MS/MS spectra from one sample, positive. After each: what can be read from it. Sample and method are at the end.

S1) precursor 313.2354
small, 0-25% at m/z 81.0694 [C6H9+],95.0850 [C7H11+],109.1006 [C8H13+],121.1005 [C9H13+],161.1315 [C12H17+],217.1939 [C16H25+ loss of C2H8O4],235.2043 [C16H27O+ loss of C2H6O3],245.1887 [C17H25O+ loss of CH8O3],281.2103 [C17H29O3+ loss of CH4O].
large, 25-100% at m/z 263.1992 [C17H27O2+ loss of CH6O2].
Call: Tentatively the lipid FA 17:2;O2 methyl ester (C18H32O4, [M+H]+). (p = 0.53). Observed at 10.1 min.

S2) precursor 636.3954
small, 0-25% at m/z 57.0699 [C4H9+],71.0851 [C5H11+],73.0644 [C4H9O+],85.1007 [C6H13+],177.1111 [C8H17O4+],257.2458 [C16H33O2+].
large, 25-100% at m/z 89.0592 [C4H9O2+],133.0852 [C6H13O3+],539.4124 [C28H59O9+ loss of H3NO3S],556.4390.
Call: Likely CCCCCCCCCCCCOCCOCCOCCOCCOCCOCCOCCOCCOS(=O)(=O)O or a close isomer (C28H58O12S, [M+NH4]+). (p = 0.71). Observed at 10.0 min.
Structure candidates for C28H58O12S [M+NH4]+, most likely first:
  CCCCCCCCCCCCOCCOCCOCCOCCOCCOCCOCCOCCOS(=O)(=O)O: 0.71
  something else: 0.29

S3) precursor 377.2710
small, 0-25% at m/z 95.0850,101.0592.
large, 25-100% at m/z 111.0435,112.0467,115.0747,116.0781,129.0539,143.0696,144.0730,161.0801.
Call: Tentative formulas, best first: C20H41O4S+ 0.09. By mass alone: 161.0801 C7H13O4+, 143.0696 C7H11O3+, 129.0539 C6H9O3+, 115.0747 C6H11O2+, 111.0435 C6H7O2+, 101.0592 C5H9O2+, 95.0850 C7H11+. Observed at 10.3 min.

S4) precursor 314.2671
small, 0-25% at m/z 57.0699 [C4H9+],118.0855 [C5H12NO2+],254.2462 [C16H32NO+ loss of C2H4O2].
large, 25-100% at m/z 91.0537 [C7H7+],92.0570,130.1583 [C8H20N+],149.0225,150.0258,264.2028,282.2410 [C17H32NO2+ loss of CH4O].
Call: Likely formula C18H35NO3 ([M+H]+, ion C18H36NO3+). (p = 0.89). Observed at 10.1 min.

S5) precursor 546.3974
small, 0-25% at m/z 85.1007 [C6H13+],165.0902 [C10H13O2+],403.2304 [C20H35O8+].
large, 25-100% at m/z 71.0852 [C5H11+],89.0592,121.0642 [C8H9O+],133.0853,247.2045 [C17H27O+],291.2303 [C19H31O2+],529.3708 [C29H53O8+ loss of NH3].
Call: [M+NH4]+ of C29H52O8; a weak lead is CCCCCCCCCc1ccc(OCCOCCOCCOCCOCCOCCOCCO)cc1 or something close to it. (p = 0.52). Observed at 10.4 min.
Structure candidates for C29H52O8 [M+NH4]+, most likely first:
  CCCCCCCCCc1ccc(OCCOCCOCCOCCOCCOCCOCCO)cc1: 0.22
  CCCCCCC(C)(C)c1ccc(OCCOCCOCCOCCOCCOCCOCCO)cc1: 0.18
  something else: 0.60

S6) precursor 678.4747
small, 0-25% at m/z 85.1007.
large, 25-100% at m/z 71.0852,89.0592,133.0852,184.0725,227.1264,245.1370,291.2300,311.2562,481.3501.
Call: By mass alone: 133.0852 C6H13O3+, 89.0592 C4H9O2+, 85.1007 C6H13+, 71.0852 C5H11+. Commonly read as 133.0852 (polyethylene glycol unit), 89.0592 (polyethylene glycol unit), though other structures fit. Observed at 10.4 min.

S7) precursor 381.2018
large, 25-100% at m/z 57.0699 [C4H9+],81.0695 [C6H9+],89.0592,95.0851 [C7H11+],109.1005 [C8H13+],195.1212 [C8H19O5+],299.1991,317.2094,321.2405,349.2359.
Call: Likely formula C19H34O5 ([M+K]+, ion C19H34KO5+). Another ion of the same compound would help confirm this. (p = 0.79). Observed at 10.4 min.

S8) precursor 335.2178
small, 0-25% at m/z 81.0695 [C6H9+],89.0414,95.0850 [C7H11+],107.0850 [C8H11+],109.1006 [C8H13+],121.1006 [C9H13+],123.1161 [C9H15+],289.2506,317.2475.
large, 25-100% at m/z 335.2188 [C18H32NaO4+ (precursor)].
Call: Likely formula C18H32O4 ([M+Na]+, ion C18H32NaO4+). Another ion of the same compound would help confirm this. (p = 0.80). Observed at 10.2 min.

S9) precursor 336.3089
small, 0-25% at m/z 57.0699 [C4H9+],71.0852 [C5H11+],85.1007 [C6H13+],87.0438,107.0696,133.0852,220.1407,319.2807.
large, 25-100% at m/z 89.0592,151.0957 [C6H15O4+].
Call: [M+NH4]+ of C18H38O4; a weak lead is Triethylene Glycol Monododecyl Ether, CCCCCCCCCCCCOCCOCCOCCO or something close to it. (p = 0.70). Observed at 10.3 min.
Structure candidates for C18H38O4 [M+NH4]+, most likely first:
  Triethylene Glycol Monododecyl Ether, CCCCCCCCCCCCOCCOCCOCCO: 0.70
  2-[2-[2-(10-methylundecoxy)ethoxy]ethoxy]ethanol, CC(C)CCCCCCCCCOCCOCCOCCO: 0.06
  2-[2-[2-(3-methylundecoxy)ethoxy]ethoxy]ethanol, CCCCCCCCC(C)CCOCCOCCOCCO: 0.05
  2-[2-[2-(9-methylundecoxy)ethoxy]ethoxy]ethanol, CCC(C)CCCCCCCCOCCOCCOCCO: 0.04
  2-[2-[2-(5-methylundecoxy)ethoxy]ethoxy]ethanol, CCCCCCC(C)CCCCOCCOCCOCCO: 0.03
  something else: 0.12

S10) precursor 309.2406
large, 25-100% at m/z 81.0685 [C6H9+],95.0849 [C7H11+],109.1006 [C8H13+],121.1005 [C9H13+],135.1160 [C10H15+],137.0590 [C8H9O2+],179.1056 [C11H15O2+],249.1873,277.1837,277.2196.
Call: Ion formula C19H33O3+; adduct and structure open. (p = 1.00). Observed at 10.2 min.

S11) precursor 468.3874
small, 0-25% at m/z 57.0699 [C4H9+],71.0852 [C5H11+],81.0694 [C6H9+],85.1007 [C6H13+],95.0849 [C7H11+],109.1007 [C8H13+],177.1113.
large, 25-100% at m/z 89.0592,133.0852,283.1736 [C12H27O7+].
Call: Likely formula C24H50O7 ([M+NH4]+, ion C24H54NO7+). (p = 0.81). Observed at 10.3 min.
Structure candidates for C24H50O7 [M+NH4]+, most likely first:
  Hexaethylene glycol monododecyl ether, CCCCCCCCCCCCOCCOCCOCCOCCOCCOCCO: 0.38
  CCCCCCCCCCC(C)OCCOCCOCCOCCOCCOCCO (in silico): 0.05
  something else: 0.57

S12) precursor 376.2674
small, 0-25% at m/z 83.0850 [C6H11+],121.1004 [C9H13+],157.1213 [C9H17O2+],235.1678,309.2407.
large, 25-100% at m/z 97.1006 [C7H13+],125.0954 [C8H13O+],189.1111 [C9H17O4+],203.1266 [C10H19O4+],277.2146 [C18H29O2+ loss of CH9NO4].
Call: Likely formula C19H34O6 ([M+NH4]+, ion C19H38NO6+). (p = 0.87). Observed at 10.1 min.

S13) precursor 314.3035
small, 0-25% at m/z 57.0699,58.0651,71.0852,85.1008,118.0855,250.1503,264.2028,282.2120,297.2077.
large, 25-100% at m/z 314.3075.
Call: Tentative formulas, best first: C19H40NO2+ 0.55. Top candidate: [M+H]+ of C19H39NO2. Assuming C19H40NO2+: fragments: 118.0855 C5H12NO2+, 85.1008 C6H13+, 71.0852 C5H11+, 58.0651 C3H8N+, 57.0699 C4H9+. Observed at 10.0 min.

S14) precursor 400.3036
small, 0-25% at m/z 109.1006 [C8H13+],281.2463 [C18H33O2+],296.2934 [C19H38NO+],351.2513 [C21H35O4+ loss of CH7NO].
large, 25-100% at m/z 95.0850 [C7H11+],99.0435 [C5H7O2+],297.2966,305.2456 [C20H33O2+ loss of C2H9NO3],323.2560 [C20H35O3+ loss of C2H7NO2],333.2404 [C21H33O3+ loss of CH9NO2].
Call: Ion formula C22H42NO5+; adduct and structure open. (p = 0.99). Observed at 10.2 min.

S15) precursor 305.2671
small, 0-25% at m/z 85.1007 [C6H13+],91.0538 [C7H7+],97.1007 [C7H13+],119.0849 [C9H11+].
large, 25-100% at m/z 57.0699 [C4H9+],71.0852 [C5H11+],89.0592,125.0954 [C8H13O+],151.0957 [C6H15O4+],273.1834.
Call: [M+H]+ of C17H36O4; a weak lead is 2-[2-(2-undecoxyethoxy)ethoxy]ethanol, CCCCCCCCCCCOCCOCCOCCO or something close to it. (p = 0.58). Observed at 10.3 min.
Structure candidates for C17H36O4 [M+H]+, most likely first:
  2-[2-(2-undecoxyethoxy)ethoxy]ethanol, CCCCCCCCCCCOCCOCCOCCO: 0.58
  something else: 0.42

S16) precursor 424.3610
small, 0-25% at m/z 57.0699 [C4H9+],71.0851 [C5H11+],85.1007 [C6H13+],151.0956 [C6H15O4+],177.1112,195.1218 [C8H19O5+],407.3340.
large, 25-100% at m/z 89.0592,133.0853,239.1476 [C10H23O6+].
Call: Likely Laureth-5, CCCCCCCCCCCCOCCOCCOCCOCCOCCO or a close isomer (C22H46O6, [M+NH4]+). (p = 0.79). Observed at 10.3 min.
Structure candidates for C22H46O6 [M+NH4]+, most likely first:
  Laureth-5, CCCCCCCCCCCCOCCOCCOCCOCCOCCO: 0.79
  something else: 0.21

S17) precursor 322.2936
small, 0-25% at m/z 59.0491 [C3H7O+],85.1007 [C6H13+],95.0850 [C7H11+],107.0698 [C4H11O3+],133.0852,290.2127.
large, 25-100% at m/z 57.0699 [C4H9+],71.0852 [C5H11+],89.0592,151.0957 [C6H15O4+].
Call: Likely 2-[2-(2-undecoxyethoxy)ethoxy]ethanol, CCCCCCCCCCCOCCOCCOCCO or a close isomer (C17H36O4, [M+NH4]+). Likely class: Organooxygen compounds. (p = 0.70). Observed at 10.3 min.
Structure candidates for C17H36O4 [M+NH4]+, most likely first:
  2-[2-(2-undecoxyethoxy)ethoxy]ethanol, CCCCCCCCCCCOCCOCCOCCO: 0.70
  something else: 0.30

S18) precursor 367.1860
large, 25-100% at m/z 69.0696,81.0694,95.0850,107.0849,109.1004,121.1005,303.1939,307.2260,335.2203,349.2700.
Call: By mass alone: 121.1005 C9H13+, 109.1004 C8H13+, 107.0849 C8H11+, 95.0850 C7H11+, 81.0694 C6H9+, 69.0696 C5H9+. Observed at 10.1 min.

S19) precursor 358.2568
large, 25-100% at m/z 69.0695 [C5H9+],81.0694 [C6H9+],95.0850 [C7H11+],109.1006 [C8H13+],121.1004 [C9H13+],123.1162 [C9H15+],144.0647,176.0909 [C7H14NO4+],291.2294,309.2402.
Call: Ion formula probably C19H36NO5+. Another ion of the same compound would help confirm this. (p = 0.66). Observed at 10.2 min.

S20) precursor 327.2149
small, 0-25% at m/z 57.0699 [C4H9+],81.0695 [C6H9+],95.0850 [C7H11+],99.0799 [C6H11O+],109.1006 [C8H13+],221.1523 [C14H21O2+].
large, 25-100% at m/z 263.1629 [C16H23O3+ loss of C2H8O2],277.2149,295.1891 [C17H27O4+ loss of CH4O],295.2255.
Call: Likely formula C18H30O5 ([M+H]+, ion C18H31O5+). (p = 0.90). Observed at 10.2 min.

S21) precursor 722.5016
small, 0-25% at m/z 57.0699 [C4H9+],85.1007 [C6H13+],87.0436 [C4H7O2+],121.0642 [C8H9O+],177.1114 [C8H17O4+],247.2044 [C17H27O+].
large, 25-100% at m/z 71.0852 [C5H11+],89.0592 [C4H9O2+],133.0853 [C6H13O3+],291.2303 [C19H31O2+].
Call: [M+NH4]+ of C37H68O12; a weak lead is CCCCCCCCCc1ccc(OCCOCCOCCOCCOCCOCCOCCOCCOCCOCCOCCO)cc1 or something close to it. (p = 0.52). Observed at 10.4 min.
Structure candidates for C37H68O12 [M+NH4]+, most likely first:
  CCCCCCCCCc1ccc(OCCOCCOCCOCCOCCOCCOCCOCCOCCOCCOCCO)cc1: 0.37
  CCCCCCC(C)(C)c1ccc(OCCOCCOCCOCCOCCOCCOCCOCCOCCOCCOCCO)cc1: 0.11
  CCC(C)CCC(CC)c1ccc(OCCOCCOCCOCCOCCOCCOCCOCCOCCOCCOCCO)cc1: 0.06
  something else: 0.46

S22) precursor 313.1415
small, 0-25% at m/z 57.0699 [C4H9+],95.0849 [C7H11+],109.1006 [C8H13+],127.0747 [C7H11O2+],217.1938,235.2043,239.1421 [C17H19O+ loss of C2H2O3].
large, 25-100% at m/z 91.0537 [C7H7+],149.0225 [C8H5O3+],263.1991.
Call: [M+H]+ of C19H20O4; a weak lead is Benzyl butyl phthalate, CCCCOC(=O)c1ccccc1C(=O)OCc1ccccc1 or something close to it. (p = 0.64). Observed at 10.1 min.
Structure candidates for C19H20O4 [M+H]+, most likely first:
  Benzyl butyl phthalate, CCCCOC(=O)c1ccccc1C(=O)OCc1ccccc1: 0.12
  something else: 0.88

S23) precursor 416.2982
large, 25-100% at m/z 81.0694 [C6H9+],95.0850 [C7H11+],109.1006 [C8H13+],119.0848 [C9H11+],137.0954 [C9H13O+],201.1111 [C10H17O4+],307.2255 [C19H31O3+],317.2093 [C20H29O3+ loss of C2H13NO3],331.2244 [C21H31O3+ loss of CH11NO3],349.2354 [C21H33O4+ loss of CH9NO2].
Call: Likely formula C22H38O6 ([M+NH4]+, ion C22H42NO6+). (p = 0.87). Observed at 10.2 min.

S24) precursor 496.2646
small, 0-25% at m/z 97.1007 [C7H13+],107.0848 [C8H11+],135.0797 [C9H11O+],153.0901 [C9H13O2+],184.0725 [C6H15ClNO3+],245.0930 [C12H18ClO3+],447.2130 [C22H36ClO7+ loss of CH7NO].
large, 25-100% at m/z 125.0954 [C8H13O+],203.1267 [C10H19O4+],277.1188 [C13H22ClO4+].
Call: Likely formula C23H39ClO8 ([M+NH4]+, ion C23H43ClNO8+). (p = 0.76). Observed at 10.3 min.

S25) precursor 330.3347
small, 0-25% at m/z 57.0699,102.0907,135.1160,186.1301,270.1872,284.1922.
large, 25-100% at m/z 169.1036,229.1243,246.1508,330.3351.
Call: Ion formula probably C20H44NO2+. This spectrum alone may not be enough to confirm it. Much of the strong signal is not assigned to this ion. Observed at 10.1 min.

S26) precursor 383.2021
small, 0-25% at m/z 81.0694 [C6H9+],95.0849 [C7H11+],107.0849 [C8H11+],109.1007 [C8H13+],121.1005 [C9H13+],123.1162 [C9H15+],305.2464,327.1393 [C14H24NaO7+ loss of C4H8],333.2413.
large, 25-100% at m/z 383.2010 [C18H32NaO7+ (precursor)].
Call: [M+Na]+ of C18H32O7; a weak lead is Tributyl citrate, CCCCOC(=O)CC(O)(CC(=O)OCCCC)C(=O)OCCCC or something close to it. (p = 0.53). Observed at 10.2 min.
Structure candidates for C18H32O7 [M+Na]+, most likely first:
  Tributyl citrate, CCCCOC(=O)CC(O)(CC(=O)OCCCC)C(=O)OCCCC: 0.35
  tris(2-methylpropyl) 2-hydroxypropane-1,2,3-tricarboxylate, CC(C)COC(=O)CC(O)(CC(=O)OCC(C)C)C(=O)OCC(C)C: 0.04
  something else: 0.61

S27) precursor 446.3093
large, 25-100% at m/z 81.0694 [C6H9+],95.0850 [C7H11+],109.1006 [C8H13+],121.1004 [C9H13+],135.1162 [C10H15+],227.1258 [C12H19O4+],241.1416 [C13H21O4+],255.1576 [C14H23O4+],347.2562 [C22H35O3+ loss of CH9NO4],365.2289.
Call: Likely formula C23H40O7 ([M+NH4]+, ion C23H44NO7+). (p = 0.86). Observed at 10.2 min.

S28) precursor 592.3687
small, 0-25% at m/z 71.9475,85.1007 [C6H13+],177.1111 [C8H17O4+],327.1992 [C14H31O8+],512.4128.
large, 25-100% at m/z 57.0699 [C4H9+],71.0852 [C5H11+],89.0591 [C4H9O2+],133.0851 [C6H13O3+],495.3864 [C26H55O8+ loss of H3NO3S].
Call: [M+NH4]+ of C26H54O11S; a weak lead is CCCCCCCCCCCCOCCOCCOCCOCCOCCOCCOCCOS(=O)(=O)O or something close to it. (p = 0.54). Observed at 10.0 min.
Structure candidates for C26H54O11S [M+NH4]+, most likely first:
  CCCCCCCCCCCCOCCOCCOCCOCCOCCOCCOCCOS(=O)(=O)O: 0.54
  something else: 0.46

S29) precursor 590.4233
small, 0-25% at m/z 85.1007 [C6H13+],121.0641 [C8H9O+],165.0902 [C10H13O2+],177.1113,573.3978 [C31H57O9+ loss of NH3].
large, 25-100% at m/z 71.0852 [C5H11+],89.0592,133.0852,247.2044 [C17H27O+],291.2303 [C19H31O2+].
Call: [M+NH4]+ of C31H56O9; a weak lead is CCCCCCCCCc1ccc(OCCOCCOCCOCCOCCOCCOCCOCCO)cc1 or something close to it. Likely class: Phenol ethers. (p = 0.52). Observed at 10.4 min.
Structure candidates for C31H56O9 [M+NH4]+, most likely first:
  CCCCCCCCCc1ccc(OCCOCCOCCOCCOCCOCCOCCOCCO)cc1: 0.30
  CCCCCCC(C)(C)c1ccc(OCCOCCOCCOCCOCCOCCOCCOCCO)cc1: 0.20
  something else: 0.50

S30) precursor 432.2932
large, 25-100% at m/z 95.0849 [C7H11+],107.0848 [C8H11+],109.1006 [C8H13+],121.1004 [C9H13+],153.0899 [C9H13O2+],167.1059 [C10H15O2+],181.0851 [C10H13O3+],213.1099,255.1568 [C14H23O4+],351.2143 [C20H31O5+ loss of C2H11NO2].
Call: Ion formula probably C22H42NO7+. (p = 0.83). Observed at 10.0 min.

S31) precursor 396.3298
small, 0-25% at m/z 57.0698 [C4H9+],81.0695 [C6H9+],95.0850 [C7H11+],239.1477 [C10H23O6+].
large, 25-100% at m/z 71.0852 [C5H11+],85.1007 [C6H13+],89.0591 [C4H9O2+],133.0853 [C6H13O3+],379.3045 [C20H43O6+ loss of NH3],396.3324 [C20H46NO6+ (precursor)].
Call: [M+NH4]+ of C20H42O6; a weak lead is 2-[2-[2-[2-(2-decoxyethoxy)ethoxy]ethoxy]ethoxy]ethanol, CCCCCCCCCCOCCOCCOCCOCCOCCO or something close to it. (p = 0.50). Observed at 10.0 min.
Structure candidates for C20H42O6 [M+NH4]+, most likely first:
  2-[2-[2-[2-(2-decoxyethoxy)ethoxy]ethoxy]ethoxy]ethanol, CCCCCCCCCCOCCOCCOCCOCCOCCO: 0.42
  CCCCCCC(C)CCOCCOCCOCCOCCOCCO: 0.03
  something else: 0.55

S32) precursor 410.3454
small, 0-25% at m/z 57.0699 [C4H9+],71.0852 [C5H11+],85.1007 [C6H13+],95.0851 [C7H11+],177.1113,243.2304.
large, 25-100% at m/z 89.0592,133.0852,239.1475 [C10H23O6+],393.3190 [C21H45O6+ loss of NH3].
Call: [M+NH4]+ of C21H44O6; a weak lead is 2-[2-[2-[2-(2-undecoxyethoxy)ethoxy]ethoxy]ethoxy]ethanol, CCCCCCCCCCCOCCOCCOCCOCCOCCO or something close to it. (p = 0.63). Observed at 10.4 min.
Structure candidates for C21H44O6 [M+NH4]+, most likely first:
  2-[2-[2-[2-(2-undecoxyethoxy)ethoxy]ethoxy]ethoxy]ethanol, CCCCCCCCCCCOCCOCCOCCOCCOCCO: 0.63
  CC(C)CCCCCCCCOCCOCCOCCOCCOCCO: 0.05
  something else: 0.32

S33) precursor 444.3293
small, 0-25% at m/z 209.1159 [C12H17O3+],233.1885 [C16H25O+],277.2154.
large, 25-100% at m/z 57.0699 [C4H9+],89.0592,121.0642 [C8H9O+],133.0852,165.0901 [C10H13O2+],315.1787 [C16H27O6+],427.3034 [C24H43O6+ loss of NH3].
Call: [M+NH4]+ of C24H42O6; a weak lead is CC(C)(C)CC(C)(C)c1ccc(OCCOCCOCCOCCOCCO)cc1 or something close to it. (p = 0.52). Observed at 10.1 min.
Structure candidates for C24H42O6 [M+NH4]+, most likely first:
  CC(C)(C)CC(C)(C)c1ccc(OCCOCCOCCOCCOCCO)cc1: 0.44
  something else: 0.56

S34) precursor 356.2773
small, 0-25% at m/z 93.0694 [C7H9+],133.0853,139.0746 [C8H11O2+],147.0797,297.2965.
large, 25-100% at m/z 57.0699 [C4H9+],89.0592,121.0641 [C8H9O+],165.0901 [C10H13O2+],227.1264 [C12H19O4+].
Call: Tentatively CC(C)(C)CC(C)(C)c1ccc(OCCOCCOCCO)cc1 (C20H34O4, [M+NH4]+). (p = 0.60). Observed at 10.1 min.
Structure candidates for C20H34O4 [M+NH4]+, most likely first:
  CC(C)(C)CC(C)(C)c1ccc(OCCOCCOCCO)cc1: 0.60
  something else: 0.40

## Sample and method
Source given for the study: environmental samples
Preparation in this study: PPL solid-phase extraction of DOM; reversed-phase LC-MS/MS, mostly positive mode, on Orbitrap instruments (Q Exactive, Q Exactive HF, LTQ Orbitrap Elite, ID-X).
Run details: extract: PPL solid-phase extraction; method: laboratory 30; material: algae extract 5% in marine DOM
Project: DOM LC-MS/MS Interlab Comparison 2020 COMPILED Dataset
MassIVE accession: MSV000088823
